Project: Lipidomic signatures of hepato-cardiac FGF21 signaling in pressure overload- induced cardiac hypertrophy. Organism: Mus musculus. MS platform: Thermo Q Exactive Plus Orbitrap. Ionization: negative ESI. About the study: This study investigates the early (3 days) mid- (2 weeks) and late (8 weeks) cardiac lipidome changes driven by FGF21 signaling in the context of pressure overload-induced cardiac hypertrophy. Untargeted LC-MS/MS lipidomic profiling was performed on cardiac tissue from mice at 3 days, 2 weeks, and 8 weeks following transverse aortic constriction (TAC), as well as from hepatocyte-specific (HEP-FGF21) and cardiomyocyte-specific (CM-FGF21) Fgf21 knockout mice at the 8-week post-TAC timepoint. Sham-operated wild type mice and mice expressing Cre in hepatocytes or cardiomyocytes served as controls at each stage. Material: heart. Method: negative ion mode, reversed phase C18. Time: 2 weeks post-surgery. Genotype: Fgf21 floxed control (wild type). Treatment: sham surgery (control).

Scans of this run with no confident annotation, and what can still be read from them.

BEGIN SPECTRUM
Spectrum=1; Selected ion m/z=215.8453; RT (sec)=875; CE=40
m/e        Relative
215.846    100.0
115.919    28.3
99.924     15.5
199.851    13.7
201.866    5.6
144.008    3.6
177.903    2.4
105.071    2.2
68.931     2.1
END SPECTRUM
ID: Likely inorganic or metal-containing ion.

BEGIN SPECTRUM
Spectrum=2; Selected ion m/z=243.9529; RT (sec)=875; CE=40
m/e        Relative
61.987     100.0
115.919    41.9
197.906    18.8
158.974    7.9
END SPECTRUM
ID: Likely inorganic or metal-containing ion. The spectrum may be mixed.

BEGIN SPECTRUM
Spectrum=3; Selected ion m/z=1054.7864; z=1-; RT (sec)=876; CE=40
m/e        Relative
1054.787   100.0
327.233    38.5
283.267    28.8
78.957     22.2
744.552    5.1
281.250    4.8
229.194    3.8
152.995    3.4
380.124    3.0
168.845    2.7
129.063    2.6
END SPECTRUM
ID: Ion C63H109NO9P-, likely [M-H]- of C63H110NO9P; structure open.

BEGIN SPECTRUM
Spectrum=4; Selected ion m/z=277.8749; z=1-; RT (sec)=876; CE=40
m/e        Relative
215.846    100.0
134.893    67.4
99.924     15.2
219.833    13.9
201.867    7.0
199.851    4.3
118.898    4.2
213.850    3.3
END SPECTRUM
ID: Likely inorganic or metal-containing ion.

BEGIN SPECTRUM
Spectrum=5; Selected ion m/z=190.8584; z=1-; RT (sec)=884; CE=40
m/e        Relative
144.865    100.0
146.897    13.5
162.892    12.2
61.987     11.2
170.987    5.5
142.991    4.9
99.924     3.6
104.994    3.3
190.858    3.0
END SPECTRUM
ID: Likely inorganic or metal-containing ion.

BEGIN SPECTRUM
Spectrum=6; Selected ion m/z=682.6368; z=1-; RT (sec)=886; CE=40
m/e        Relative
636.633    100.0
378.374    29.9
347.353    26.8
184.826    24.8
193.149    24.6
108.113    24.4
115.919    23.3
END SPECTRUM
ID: The ion is C42H84NO5-.

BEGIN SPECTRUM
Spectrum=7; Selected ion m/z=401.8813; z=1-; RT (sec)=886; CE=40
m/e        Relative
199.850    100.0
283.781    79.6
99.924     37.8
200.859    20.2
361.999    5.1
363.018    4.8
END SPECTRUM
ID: Likely inorganic or metal-containing ion.

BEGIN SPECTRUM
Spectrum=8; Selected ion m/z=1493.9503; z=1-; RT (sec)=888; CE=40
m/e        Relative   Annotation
1493.950   100.0      C85H139O17P2- precursor
279.233    82.4       C18H31O2-
152.995    56.5       C3H6O5P-
693.452    30.8
277.217    30.3       C18H29O2-
743.468    27.8
415.226    27.8
695.467    15.7
741.452    14.5
413.211    14.0       C28H29O3-
433.236    7.4        C21H38O7P-
463.225    4.5        C25H36O6P-
327.234    3.9        C22H31O2-
431.221    3.8
829.446    3.3
879.459    3.3
799.494    3.1
749.477    2.6
END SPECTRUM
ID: Ion C85H139O17P2-, likely [M-H]- of C85H140O17P2; structure open. Likely class: Glycerophospholipids.

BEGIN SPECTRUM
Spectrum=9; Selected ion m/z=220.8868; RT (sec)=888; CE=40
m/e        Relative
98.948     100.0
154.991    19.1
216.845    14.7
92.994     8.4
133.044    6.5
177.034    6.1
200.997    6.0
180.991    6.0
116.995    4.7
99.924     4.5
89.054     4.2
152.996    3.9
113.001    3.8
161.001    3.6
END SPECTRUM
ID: Likely inorganic or metal-containing ion.

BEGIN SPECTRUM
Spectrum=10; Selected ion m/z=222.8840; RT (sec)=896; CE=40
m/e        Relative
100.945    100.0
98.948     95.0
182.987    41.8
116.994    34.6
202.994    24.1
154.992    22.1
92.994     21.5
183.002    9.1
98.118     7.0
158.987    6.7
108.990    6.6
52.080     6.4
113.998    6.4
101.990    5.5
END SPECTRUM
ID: Likely inorganic or metal-containing ion. A better scan would help confirm this. The spectrum may be mixed.

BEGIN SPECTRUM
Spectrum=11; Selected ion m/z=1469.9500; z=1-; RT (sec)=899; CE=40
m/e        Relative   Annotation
1469.950   100.0      C83H139O17P2- precursor
279.232    75.7       C18H31O2-
152.995    53.0
253.217    33.6       C16H29O2-
415.227    23.0       C28H31O3-
669.452    21.1
743.468    20.1
695.467    17.3
717.452    16.1
389.212    8.7        C26H29O3-
433.236    6.6        C21H38O7P-
463.226    3.0
327.232    2.6
END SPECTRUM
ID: Tentatively the lipid CL 74:11 (C83H140O17P2, [M-H]-).

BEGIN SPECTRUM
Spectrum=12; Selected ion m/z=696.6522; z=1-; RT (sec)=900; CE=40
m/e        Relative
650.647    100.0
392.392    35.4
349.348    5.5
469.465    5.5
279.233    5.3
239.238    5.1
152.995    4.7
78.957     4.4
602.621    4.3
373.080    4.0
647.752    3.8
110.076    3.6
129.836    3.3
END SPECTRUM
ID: The ion is C43H86NO5-. A better scan would help confirm this.

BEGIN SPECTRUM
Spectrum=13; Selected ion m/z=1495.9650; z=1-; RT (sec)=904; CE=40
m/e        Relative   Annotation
279.233    100.0      C18H31O2-
1495.967   78.4       C85H141O17P2- precursor
152.995    43.6
695.468    37.7
743.468    35.1
415.227    32.7       C28H31O3-
433.236    9.5        C21H38O7P-
831.460    4.4
879.460    4.2
799.494    3.8
463.225    3.4
327.233    3.2
END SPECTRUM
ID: Ion C85H141O17P2-, likely [M-H]- of C85H142O17P2; structure open.

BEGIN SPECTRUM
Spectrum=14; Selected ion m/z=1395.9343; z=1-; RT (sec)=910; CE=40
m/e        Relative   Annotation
1395.934   100.0      C77H137O17P2- precursor
279.232    91.0       C18H31O2-
152.995    50.0
643.435    35.5
695.468    35.3
227.202    31.6       C14H27O2-
415.226    24.1       C21H36O6P-
363.195    7.5        C17H32O6P-
433.236    6.7        C21H38O7P-
96.968     6.0
831.467    4.1
779.429    3.7
751.497    3.1
699.466    3.1
END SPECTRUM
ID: Ion formula probably C77H137O17P2-.

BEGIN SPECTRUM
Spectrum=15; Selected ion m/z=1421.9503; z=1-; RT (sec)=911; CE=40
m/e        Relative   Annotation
1421.951   100.0      C79H139O17P2- precursor
279.233    97.2       C18H31O2-
152.995    48.2       C3H6O5P-
695.467    38.5
669.452    37.1
253.217    35.3       C16H29O2-
415.227    25.6       C28H31O3-
389.212    8.4        C26H29O3-
433.236    5.7        C21H38O7P-
805.446    4.4
831.463    3.5
751.493    3.0
END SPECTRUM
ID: Ion C79H139O17P2-, likely [M-H]- of C79H140O17P2; structure open. Likely class: Glycerophospholipids.

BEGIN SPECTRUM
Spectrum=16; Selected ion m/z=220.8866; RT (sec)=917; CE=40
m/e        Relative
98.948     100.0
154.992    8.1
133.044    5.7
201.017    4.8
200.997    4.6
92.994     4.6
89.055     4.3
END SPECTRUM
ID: Likely inorganic or metal-containing ion. A better scan would help confirm this. The spectrum may be mixed.
